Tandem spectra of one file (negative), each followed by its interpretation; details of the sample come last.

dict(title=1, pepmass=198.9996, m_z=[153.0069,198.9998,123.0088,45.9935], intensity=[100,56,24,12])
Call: Likely formula C6H4N2O6 ([M-H]-, ion C6H3N2O6-).

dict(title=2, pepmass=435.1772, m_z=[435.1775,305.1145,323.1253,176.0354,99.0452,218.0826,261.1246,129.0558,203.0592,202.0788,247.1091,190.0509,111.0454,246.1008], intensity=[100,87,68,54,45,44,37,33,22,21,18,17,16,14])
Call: Fragment formulas: 323.1253 C15H19N2O6-, 305.1145 C15H17N2O5-, 176.0354 C9H6NO3-. Likely formula C21H28N2O8 ([M-H]-, ion C21H27N2O8-). Estimated probability 0.88.

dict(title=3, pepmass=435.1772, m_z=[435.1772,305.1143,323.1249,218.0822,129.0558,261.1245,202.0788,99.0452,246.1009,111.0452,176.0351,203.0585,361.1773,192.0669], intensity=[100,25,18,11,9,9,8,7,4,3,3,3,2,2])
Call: Likely formula C21H28N2O8 ([M-H]-, ion C21H27N2O8-). Estimated probability 0.89.

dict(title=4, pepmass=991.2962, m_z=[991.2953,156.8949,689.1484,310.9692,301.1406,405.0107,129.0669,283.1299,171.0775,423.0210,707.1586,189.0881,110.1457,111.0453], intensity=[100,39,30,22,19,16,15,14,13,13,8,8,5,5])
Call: By mass alone: 171.0775 C7H11N2O3-, 129.0669 C5H9N2O2-, 111.0453 C6H7O2-.

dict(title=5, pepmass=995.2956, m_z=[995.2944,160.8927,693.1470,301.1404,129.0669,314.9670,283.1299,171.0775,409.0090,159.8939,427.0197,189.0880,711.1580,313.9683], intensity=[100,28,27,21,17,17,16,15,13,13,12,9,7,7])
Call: By mass alone: 171.0775 C7H11N2O3-, 129.0669 C5H9N2O2-.

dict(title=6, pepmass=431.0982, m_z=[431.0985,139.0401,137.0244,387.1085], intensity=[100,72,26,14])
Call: Likely formula C21H20O10 ([M-H]-, ion C21H19O10-). Estimated probability 0.73.

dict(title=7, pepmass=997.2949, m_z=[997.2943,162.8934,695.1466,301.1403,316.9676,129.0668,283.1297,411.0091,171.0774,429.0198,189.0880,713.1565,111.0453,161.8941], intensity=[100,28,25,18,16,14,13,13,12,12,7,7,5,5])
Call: By mass alone: 171.0774 C7H11N2O3-, 129.0668 C5H9N2O2-, 111.0453 C6H7O2-.

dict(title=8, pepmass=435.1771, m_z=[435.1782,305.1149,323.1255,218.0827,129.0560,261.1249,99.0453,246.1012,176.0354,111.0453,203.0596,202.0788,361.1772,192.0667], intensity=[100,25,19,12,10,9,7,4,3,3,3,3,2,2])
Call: Fragment formulas: 323.1255 C15H19N2O6-, 305.1149 C15H17N2O5-, 261.1249 C14H17N2O3-, 218.0827 C12H12NO3-, 129.0560 C6H9O3-, 99.0453 C5H7O2-. Likely formula C21H28N2O8 ([M-H]-, ion C21H27N2O8-). Estimated probability 0.89.
